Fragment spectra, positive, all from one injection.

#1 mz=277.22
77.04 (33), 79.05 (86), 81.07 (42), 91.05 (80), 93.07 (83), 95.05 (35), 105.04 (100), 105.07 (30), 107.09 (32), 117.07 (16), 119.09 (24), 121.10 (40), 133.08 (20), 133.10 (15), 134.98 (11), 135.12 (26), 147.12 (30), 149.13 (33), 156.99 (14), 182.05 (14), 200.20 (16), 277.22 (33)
Composition C18H29O2+; not identified further. (p = 1.00). Eluted at 224 s.

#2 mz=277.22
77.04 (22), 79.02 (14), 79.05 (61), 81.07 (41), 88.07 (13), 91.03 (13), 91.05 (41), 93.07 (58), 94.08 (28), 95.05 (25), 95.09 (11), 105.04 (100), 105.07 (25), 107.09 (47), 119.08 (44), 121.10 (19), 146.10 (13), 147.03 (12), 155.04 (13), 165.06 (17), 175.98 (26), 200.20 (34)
Best ion formula, uncertain: C18H29O2+. (p = 0.84). Eluted at 225 s.

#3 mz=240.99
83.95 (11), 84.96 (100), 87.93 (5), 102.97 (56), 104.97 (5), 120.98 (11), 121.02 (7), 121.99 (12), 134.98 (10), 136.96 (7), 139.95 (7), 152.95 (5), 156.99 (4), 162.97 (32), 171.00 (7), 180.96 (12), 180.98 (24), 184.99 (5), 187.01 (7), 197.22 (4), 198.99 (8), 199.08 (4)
Reads as inorganic or metal-containing ion. (p = 0.80). Eluted at 231 s.

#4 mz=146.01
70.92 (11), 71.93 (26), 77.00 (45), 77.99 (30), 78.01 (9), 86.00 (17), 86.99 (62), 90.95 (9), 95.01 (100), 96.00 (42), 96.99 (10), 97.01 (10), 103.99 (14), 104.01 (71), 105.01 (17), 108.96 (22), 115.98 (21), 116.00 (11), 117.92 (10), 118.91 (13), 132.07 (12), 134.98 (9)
Reads as inorganic or metal-containing ion. This scan alone may not settle the call. (p = 0.73). Eluted at 233 s.

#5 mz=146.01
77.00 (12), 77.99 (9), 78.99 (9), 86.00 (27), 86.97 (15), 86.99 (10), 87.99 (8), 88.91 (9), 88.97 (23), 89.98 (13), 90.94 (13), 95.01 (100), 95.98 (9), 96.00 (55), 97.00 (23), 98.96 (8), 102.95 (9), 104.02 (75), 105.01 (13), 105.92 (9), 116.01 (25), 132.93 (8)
Reads as inorganic or metal-containing ion. This scan alone may not settle the call. (p = 0.74). Eluted at 235 s.

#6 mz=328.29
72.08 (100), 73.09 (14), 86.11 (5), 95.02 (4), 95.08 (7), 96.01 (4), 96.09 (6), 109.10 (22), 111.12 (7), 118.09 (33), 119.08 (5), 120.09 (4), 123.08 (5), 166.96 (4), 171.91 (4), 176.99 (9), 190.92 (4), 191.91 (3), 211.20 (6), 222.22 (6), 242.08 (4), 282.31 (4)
Best ion formula, uncertain: C19H38NO3+. (p = 0.80). Eluted at 259 s.

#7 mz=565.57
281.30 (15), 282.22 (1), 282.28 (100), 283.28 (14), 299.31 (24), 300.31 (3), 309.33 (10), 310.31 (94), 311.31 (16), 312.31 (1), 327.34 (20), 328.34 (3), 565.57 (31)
Tentatively N-[2-(hexadecanoylamino)ethyl]octadecanamide, CCCCCCCCCCCCCCCCCC(=O)NCCNC(=O)CCCCCCCCCCCCCCC or a related isomer (C36H72N2O2, [M+H]+). This scan alone may not settle the call. (p = 0.69). Eluted at 343 s.
Possible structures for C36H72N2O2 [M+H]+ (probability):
  N-[2-(hexadecanoylamino)ethyl]octadecanamide, CCCCCCCCCCCCCCCCCC(=O)NCCNC(=O)CCCCCCCCCCCCCCC, p=69%
  not listed, p=31%

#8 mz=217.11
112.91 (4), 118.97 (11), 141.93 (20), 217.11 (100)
Reads as inorganic or metal-containing ion. This scan alone may not settle the call. (p = 0.76). Eluted at 349 s.

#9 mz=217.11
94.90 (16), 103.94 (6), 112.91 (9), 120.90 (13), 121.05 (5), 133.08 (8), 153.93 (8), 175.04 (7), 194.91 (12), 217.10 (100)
Reads as inorganic or metal-containing ion. This scan alone may not settle the call. (p = 0.75). Eluted at 358 s.

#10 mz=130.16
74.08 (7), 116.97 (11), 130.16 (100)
Best ion formula, uncertain: C8H20N+. This scan alone may not settle the call. Eluted at 397 s.

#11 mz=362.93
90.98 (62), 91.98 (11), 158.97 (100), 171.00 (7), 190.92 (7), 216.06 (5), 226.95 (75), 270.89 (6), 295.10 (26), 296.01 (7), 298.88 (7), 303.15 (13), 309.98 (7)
Reads as inorganic or metal-containing ion. (p = 0.80). Eluted at 419 s.

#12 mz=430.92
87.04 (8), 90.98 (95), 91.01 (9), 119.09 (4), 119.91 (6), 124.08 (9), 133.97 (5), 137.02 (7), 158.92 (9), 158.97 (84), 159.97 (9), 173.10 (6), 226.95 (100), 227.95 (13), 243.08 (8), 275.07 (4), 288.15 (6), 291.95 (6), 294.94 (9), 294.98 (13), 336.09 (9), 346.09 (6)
Reads as inorganic or metal-containing ion. (p = 0.80). Eluted at 430 s.

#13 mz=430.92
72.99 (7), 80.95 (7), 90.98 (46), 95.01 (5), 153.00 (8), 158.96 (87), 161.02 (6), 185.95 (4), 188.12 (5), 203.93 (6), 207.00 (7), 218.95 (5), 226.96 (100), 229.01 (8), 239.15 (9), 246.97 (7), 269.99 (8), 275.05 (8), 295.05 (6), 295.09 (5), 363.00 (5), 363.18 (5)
Reads as inorganic or metal-containing ion. This scan alone may not settle the call. (p = 0.71). Eluted at 432 s.

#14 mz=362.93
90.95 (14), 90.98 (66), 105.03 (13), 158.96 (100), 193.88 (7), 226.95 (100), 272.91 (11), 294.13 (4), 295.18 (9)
Likely salt cluster ion: C2H9O10SNa6+. (p = 0.97). Eluted at 434 s.

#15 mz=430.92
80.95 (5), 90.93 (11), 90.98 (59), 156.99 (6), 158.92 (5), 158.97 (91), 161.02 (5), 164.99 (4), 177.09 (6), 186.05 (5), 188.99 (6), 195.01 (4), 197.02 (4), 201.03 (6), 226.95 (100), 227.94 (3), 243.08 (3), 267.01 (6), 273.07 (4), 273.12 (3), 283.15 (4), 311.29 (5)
Reads as inorganic or metal-containing ion. This scan alone may not settle the call. (p = 0.69). Eluted at 444 s.

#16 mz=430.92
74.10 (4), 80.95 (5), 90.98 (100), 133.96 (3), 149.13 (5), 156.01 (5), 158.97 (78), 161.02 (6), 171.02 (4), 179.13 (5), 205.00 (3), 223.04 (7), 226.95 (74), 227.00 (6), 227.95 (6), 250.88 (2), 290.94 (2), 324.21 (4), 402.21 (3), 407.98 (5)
Reads as inorganic or metal-containing ion. (p = 0.80). Eluted at 445 s.

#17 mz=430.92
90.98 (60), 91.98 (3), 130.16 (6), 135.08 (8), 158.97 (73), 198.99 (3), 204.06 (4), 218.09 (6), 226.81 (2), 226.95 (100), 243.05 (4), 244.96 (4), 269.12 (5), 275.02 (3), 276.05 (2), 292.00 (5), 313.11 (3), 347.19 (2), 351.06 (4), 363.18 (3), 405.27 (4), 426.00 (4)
Reads as inorganic or metal-containing ion. (p = 0.80). Eluted at 446 s.

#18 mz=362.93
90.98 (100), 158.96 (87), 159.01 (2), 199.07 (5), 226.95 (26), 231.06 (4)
Likely salt cluster ion: C2H9O10SNa6+. (p = 0.97). Eluted at 449 s.

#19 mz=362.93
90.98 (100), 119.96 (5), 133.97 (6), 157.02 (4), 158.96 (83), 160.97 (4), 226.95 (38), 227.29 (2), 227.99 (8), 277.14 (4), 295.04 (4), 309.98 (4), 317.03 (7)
Reads as inorganic or metal-containing ion. (p = 0.80). Eluted at 450 s.

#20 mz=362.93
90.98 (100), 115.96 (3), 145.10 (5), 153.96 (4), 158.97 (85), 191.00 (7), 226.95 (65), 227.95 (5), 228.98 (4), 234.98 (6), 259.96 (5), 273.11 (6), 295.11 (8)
Reads as inorganic or metal-containing ion. (p = 0.80). Eluted at 451 s.

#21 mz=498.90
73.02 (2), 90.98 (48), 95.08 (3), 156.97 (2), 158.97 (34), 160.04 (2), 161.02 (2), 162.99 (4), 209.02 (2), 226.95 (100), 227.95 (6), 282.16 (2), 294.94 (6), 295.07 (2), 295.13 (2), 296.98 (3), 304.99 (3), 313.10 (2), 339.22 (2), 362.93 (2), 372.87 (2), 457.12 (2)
Reads as inorganic or metal-containing ion. (p = 0.80). Eluted at 459 s.

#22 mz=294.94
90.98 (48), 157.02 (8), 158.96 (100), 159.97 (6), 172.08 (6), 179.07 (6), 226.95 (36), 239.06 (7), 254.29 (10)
Likely salt cluster ion: C4O4F6Na3+. (p = 0.97). Eluted at 460 s.

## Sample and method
Instrument: Maxis II HD Bruker q-TOF
Run type: standard
Study: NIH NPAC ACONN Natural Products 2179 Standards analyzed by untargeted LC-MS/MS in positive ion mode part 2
